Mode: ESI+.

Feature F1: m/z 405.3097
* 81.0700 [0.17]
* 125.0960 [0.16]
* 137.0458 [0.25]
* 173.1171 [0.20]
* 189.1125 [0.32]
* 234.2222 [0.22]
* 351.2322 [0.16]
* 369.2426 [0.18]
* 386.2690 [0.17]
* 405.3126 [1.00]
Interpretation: By mass alone: 125.0960 C8H13O+, 81.0700 C6H9+. No formula scored well. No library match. Eluted at 4.7 min.

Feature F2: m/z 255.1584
* 57.0703 [0.11] C4H9+
* 87.0439 [0.12] C4H7O2+
* 109.1011 [0.17] C8H13+
* 139.0754 [0.12] C8H11O2+
* 149.1323 [0.13] C11H17+
* 151.1481 [0.10] C11H19+
* 172.0968 [0.17]
* 195.1379 [1.00] C12H19O2+
* 232.9281 [0.13]
* 236.2374 [0.28]
Interpretation: Likely formula C14H22O4 ([M+H]+, ion C14H23O4+). Confidence 0.86. Eluted at 4.8 min.

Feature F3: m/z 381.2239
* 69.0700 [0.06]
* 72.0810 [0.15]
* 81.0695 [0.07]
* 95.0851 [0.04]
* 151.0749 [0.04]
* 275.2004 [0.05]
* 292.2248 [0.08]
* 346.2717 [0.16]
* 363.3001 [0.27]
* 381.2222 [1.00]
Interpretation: Best ion formula, uncertain: C19H34NaO6+. Another ion of the same compound would help confirm this. Eluted at 4.8 min.

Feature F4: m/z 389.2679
* 95.0857 [0.17] C7H11+
* 107.0854 [0.13] C8H11+
* 121.1009 [0.15] C9H13+
* 133.1011 [0.13] C10H13+
* 145.1015 [0.20] C11H13+
* 147.1168 [0.14] C11H15+
* 245.1538 [0.13] C16H21O2+
* 335.2358 [0.30] C24H31O+
* 353.2476 [1.00] C24H33O2+
* 371.2581 [0.63] C24H35O3+
Interpretation: [M+H-2H2O]+ of C24H40O6; probably CC(CCC(=O)O)C1CCC2C3C(O)C(O)C4CC(O)CCC4(C)C3CC(O)C12C or a near isomer. Class: Steroids and steroid derivatives. Confidence 0.82. Eluted at 4.8 min.
Possible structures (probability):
- 3beta,7alpha,12alpha-Trihydroxychol-5-en-24-oic Acid, CC(CCC(=O)O)C1CCC2C3C(O)C=C4CC(O)CCC4(C)C3CC(O)C12C as [M+H-H2O]+ 11%
- CC(CCC(=O)O)C1CCC2C3C(O)C(O)C4CC(O)CCC4(C)C3CC(O)C12C as [M+H-2H2O]+ 5%
- CC(CCC(=O)O)C1CCC2C3C(=O)C(O)C4CC(O)CCC4(C)C3CCC12C as [M+H-H2O]+ 4%
- none of these 80%

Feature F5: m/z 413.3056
* 95.0856 [0.26] C7H11+
* 118.0862 [1.00]
* 119.0852 [0.17] C9H11+
* 121.1009 [0.15] C9H13+
* 133.1009 [0.18] C10H13+
* 147.1167 [0.17] C11H15+
* 159.1168 [0.18] C12H15+
* 161.1323 [0.14] C12H17+
* 395.2934 [0.33] C27H39O2+
* 413.3041 [0.37] C27H41O3+ precursor
Interpretation: Ion formula C27H41O3+; adduct and structure open. Confidence 0.92. Eluted at 4.8 min.
Possible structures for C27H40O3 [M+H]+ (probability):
- Calcipotriol, C=C1C(=CC=C2CCCC3(C)C2CCC3C(C)C=CC(O)C2CC2)CC(O)CC1O 10%
- none of these 90%

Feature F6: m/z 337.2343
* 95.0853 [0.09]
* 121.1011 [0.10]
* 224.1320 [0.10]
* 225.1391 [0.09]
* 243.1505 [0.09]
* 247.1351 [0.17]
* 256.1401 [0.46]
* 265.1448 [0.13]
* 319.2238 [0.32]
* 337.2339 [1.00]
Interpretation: Ion formula C18H34NaO4+; adduct and structure open. Eluted at 4.9 min.

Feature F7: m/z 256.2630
* 57.0703 [0.13] C4H9+
* 81.0699 [0.08] C6H9+
* 85.0649 [0.13] C5H9O+
* 95.0854 [0.09] C7H11+
* 109.1012 [0.09] C8H13+
* 140.0681 [0.13]
* 175.1486 [0.12]
* 185.1329 [0.10]
* 221.1535 [0.15]
* 256.2633 [1.00] C16H34NO+ precursor
Interpretation: Best ion formula, uncertain: C16H34NO+. Possibly formed in the source. Confidence 0.75. Eluted at 4.9 min.

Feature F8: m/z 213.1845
* 57.0339 [0.47] C3H5O+
* 81.0699 [1.00] C6H9+
* 85.0648 [0.47] C5H9O+
* 88.0757 [0.42]
* 93.0698 [0.41] C7H9+
* 95.0854 [0.50] C7H11+
* 107.0853 [0.38] C8H11+
* 121.1011 [0.79]
* 123.1168 [0.84] C9H15+
* 177.1635 [0.44] C13H21+
Interpretation: Likely formula C13H24O2 ([M+H]+, ion C13H25O2+). Confidence 0.87. Eluted at 4.9 min.

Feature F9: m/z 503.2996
* 107.0854 [0.41] C8H11+
* 121.1012 [0.53] C9H13+
* 147.1169 [0.35] C11H15+
* 159.1168 [0.39] C12H15+
* 161.1323 [0.43] C12H17+
* 173.1324 [1.00] C13H17+
* 175.1480 [0.38] C13H19+
* 187.1479 [0.40] C14H19+
* 393.2790 [0.31] C27H37O2+
* 421.2716 [0.33] C28H37O3+
Interpretation: Likely formula C29H42O7 ([M+H]+, ion C29H43O7+). Confidence 0.86. Eluted at 4.9 min.

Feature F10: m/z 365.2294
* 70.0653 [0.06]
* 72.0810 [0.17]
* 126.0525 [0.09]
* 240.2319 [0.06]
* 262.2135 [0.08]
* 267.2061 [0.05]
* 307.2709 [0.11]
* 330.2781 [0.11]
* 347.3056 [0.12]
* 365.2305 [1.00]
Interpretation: By mass alone: 72.0810 C4H10N+, 70.0653 C4H8N+. No formula scored well. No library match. Eluted at 4.9 min.

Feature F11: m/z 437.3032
* 84.0809 [0.08] C5H10N+
* 97.1013 [0.19] C7H13+
* 107.0856 [0.08] C8H11+
* 125.0961 [0.18] C8H13O+
* 204.1747 [1.00] C14H22N+
* 267.2063 [0.73] C15H27N2O2+
* 276.1950 [0.24] C17H26NO2+
* 339.2277 [0.13] C18H31N2O4+
* 419.2905 [0.09] C24H39N2O4+
* 437.2987 [0.38] C24H41N2O5+ precursor
Interpretation: Best ion formula, uncertain: C24H41N2O5+. Confidence 0.64. Eluted at 4.9 min.

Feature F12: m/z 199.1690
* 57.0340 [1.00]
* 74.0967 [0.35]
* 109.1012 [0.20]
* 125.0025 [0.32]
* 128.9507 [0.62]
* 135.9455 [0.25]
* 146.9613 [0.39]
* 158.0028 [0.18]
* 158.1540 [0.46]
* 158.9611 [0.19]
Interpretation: Best ion formula, uncertain: C12H23O2+. Possibly formed in the source. Much of the strong signal is not assigned to this ion. Eluted at 4.9 min.

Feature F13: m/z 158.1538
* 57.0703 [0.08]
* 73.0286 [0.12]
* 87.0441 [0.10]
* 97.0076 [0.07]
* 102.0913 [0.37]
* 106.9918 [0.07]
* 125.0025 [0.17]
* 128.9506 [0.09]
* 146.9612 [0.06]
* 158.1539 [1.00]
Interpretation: Likely formula C9H19NO ([M+H]+, ion C9H20NO+). Eluted at 4.9 min.

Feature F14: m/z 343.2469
* 81.0699 [0.25] C6H9+
* 93.0699 [0.18] C7H9+
* 95.0855 [0.24] C7H11+
* 109.1010 [0.22] C8H13+
* 121.1011 [0.28] C9H13+
* 153.0907 [0.18] C9H13O2+
* 240.2320 [0.44]
* 257.1894 [0.17] C18H25O+
* 275.2003 [0.66] C18H27O2+
* 293.2106 [1.00] C18H29O3+
Interpretation: Likely formula C19H34O5 ([M+H]+, ion C19H35O5+). Confidence 0.89. Eluted at 5.0 min.
Possible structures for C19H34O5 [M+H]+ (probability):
- 13-Hydroxy-9-methoxy-10-oxo-11-octadecenoic acid, CCCCCC(O)C=CC(=O)C(CCCCCCCC(=O)O)OC 9%
- none of these 91%

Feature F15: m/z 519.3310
* 145.1011 [0.39] C11H13+
* 173.1324 [0.99] C13H17+
* 175.1480 [0.44] C13H19+
* 187.1479 [1.00] C14H19+
* 189.1272 [0.50] C13H17O+
* 191.1429 [0.54] C13H19O+
* 199.1479 [0.30] C15H19+
* 201.1635 [0.94] C15H21+
* 409.3093 [0.32] C28H41O2+
* 455.3154 [0.57] C29H43O4+
Interpretation: [M+H]+ of C30H46O7; probably CC1(C)CCC2(C(=O)O)CCC3(C)C(=CCC4C5(C)CC(O)C(O)C(C)(C(=O)O)C5CCC43C)C2C1O or a near isomer. Class: Prenol lipids. Confidence 0.72. Eluted at 5.0 min.

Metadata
Source: Mus musculus
MS platform: Q Exactive
Preparation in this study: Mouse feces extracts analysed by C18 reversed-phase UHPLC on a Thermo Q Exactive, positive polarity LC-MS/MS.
Medium: normal chow diet
Material: feces
Genotype: wild type
Project: SEED - Fpr1
Tags: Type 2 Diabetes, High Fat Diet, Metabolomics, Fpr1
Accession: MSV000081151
